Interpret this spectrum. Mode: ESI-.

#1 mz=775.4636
61.9870 (15), 78.9577 (13), 111.0804 (10), 152.9949 (7), 167.1070 (11), 195.1387 (9, C12H19O2-), 253.0925 (12, C9H17O8-), 263.1649 (8, C16H23O3-), 265.1806 (46, C16H25O3-), 291.1966 (100, C18H27O3-), 292.1998 (8), 293.2124 (15, C18H29O3-), 527.2863 (9, C27H43O10-), 775.4744 (8)
ID: Ion formula probably C43H67O12-. Collision energy 27.5.

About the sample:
Source given for the study: Oenanthe javanica
Acquired on: Q Exactive
Study: Reference metabolome of Oenanthe javanica, several tissues, redundant spectra removed
